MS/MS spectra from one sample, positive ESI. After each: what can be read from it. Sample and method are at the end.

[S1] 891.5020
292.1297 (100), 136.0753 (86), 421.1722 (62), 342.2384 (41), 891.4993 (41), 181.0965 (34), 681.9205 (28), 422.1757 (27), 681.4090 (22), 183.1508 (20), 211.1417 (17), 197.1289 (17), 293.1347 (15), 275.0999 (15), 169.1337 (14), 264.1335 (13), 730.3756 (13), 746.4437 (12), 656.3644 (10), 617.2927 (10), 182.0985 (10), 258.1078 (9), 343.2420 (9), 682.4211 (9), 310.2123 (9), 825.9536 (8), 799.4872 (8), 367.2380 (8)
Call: By mass alone: 169.1337 C9H17N2O+, 136.0753 C8H10NO+. Retention time: 4.8 min.

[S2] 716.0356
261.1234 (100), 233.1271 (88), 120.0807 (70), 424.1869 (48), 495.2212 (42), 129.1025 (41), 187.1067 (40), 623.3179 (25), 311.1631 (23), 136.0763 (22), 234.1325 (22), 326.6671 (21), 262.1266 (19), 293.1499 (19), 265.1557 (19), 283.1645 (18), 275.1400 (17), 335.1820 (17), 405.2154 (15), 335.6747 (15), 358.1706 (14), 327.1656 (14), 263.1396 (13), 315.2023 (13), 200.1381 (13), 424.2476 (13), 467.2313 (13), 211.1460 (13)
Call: By mass alone: 129.1025 C6H13N2O+, 120.0807 C8H10N+. Retention time: 4.4 min.

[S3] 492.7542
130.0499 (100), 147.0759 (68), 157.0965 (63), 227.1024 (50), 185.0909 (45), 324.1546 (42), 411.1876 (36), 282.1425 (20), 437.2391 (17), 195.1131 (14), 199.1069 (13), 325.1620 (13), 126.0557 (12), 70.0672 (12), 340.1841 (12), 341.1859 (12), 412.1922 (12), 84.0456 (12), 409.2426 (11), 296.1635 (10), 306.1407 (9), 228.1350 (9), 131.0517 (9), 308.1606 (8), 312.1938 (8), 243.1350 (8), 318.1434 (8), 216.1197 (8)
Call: By mass alone: 147.0759 C5H11N2O3+, 130.0499 C5H8NO3+. Retention time: 3.3 min.

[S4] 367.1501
188.0703 (100) <C11H10NO2+>, 146.0599 (97) <C9H8NO+>, 130.0660 (43), 144.0805 (43) <C10H10N+>, 156.0806 (26) <C11H10N+>, 229.0978 (26) <C13H13N2O2+>, 332.1148 (26), 132.0806 (19) <C9H10N+>, 170.0615 (17), 118.0633 (16), 183.0918 (15) <C12H11N2+>, 218.0672 (14), 172.0606 (14) <C7H10NO4+>, 276.1216 (13), 147.0624 (12), 168.0809 (12) <C12H10N+>, 258.1139 (10), 189.0714 (9), 184.0753 (8) <C12H10NO+>, 142.0667 (8), 303.1366 (8), 202.0809 (7), 230.0826 (7), 159.0918 (7) <C10H11N2+ tryptophan immonium>, 331.1289 (7) <C17H19N2O5+>, 365.1069 (6), 220.0802 (6), 145.0852 (6)
Call: Likely 1-beta-D-Glucopyranosyl-L-tryptophan, NC(Cc1cn(C2OC(CO)C(O)C(O)C2O)c2ccccc12)C(=O)O (C17H22N2O7, [M+H]+). Retention time: 0.8 min.
Structure candidates for C17H22N2O7 [M+H]+, most likely first: 1-beta-D-Glucopyranosyl-L-tryptophan, NC(Cc1cn(C2OC(CO)C(O)C(O)C2O)c2ccccc12)C(=O)O: 0.71 | Tryptophan 2-C-mannoside, NC(Cc1c(C2OC(CO)C(O)C(O)C2O)[nH]c2ccccc12)C(=O)O: 0.09 | other: 0.20

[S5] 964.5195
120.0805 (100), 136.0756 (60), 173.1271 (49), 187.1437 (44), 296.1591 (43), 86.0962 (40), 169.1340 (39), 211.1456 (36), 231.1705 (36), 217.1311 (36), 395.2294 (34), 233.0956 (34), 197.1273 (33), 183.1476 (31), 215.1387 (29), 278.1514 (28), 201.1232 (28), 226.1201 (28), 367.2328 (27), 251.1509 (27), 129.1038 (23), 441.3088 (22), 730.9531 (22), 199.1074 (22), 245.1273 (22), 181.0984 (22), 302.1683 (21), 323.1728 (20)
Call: By mass alone: 169.1340 C9H17N2O+, 136.0756 C8H10NO+, 120.0805 C8H10N+, 86.0962 C5H12N+. Retention time: 5.4 min.

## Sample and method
Organism: Bos taurus (cow) with fermenting bacteria
MS platform: maXis
Run details: method: C18 reverse phase, positive ESI, maXis Impact; extract: ethanol-water (19:1); material: yogurt; brand: Oikos
Dataset: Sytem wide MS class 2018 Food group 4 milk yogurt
Tags: yogurt, milk, food, GFOP
Accession: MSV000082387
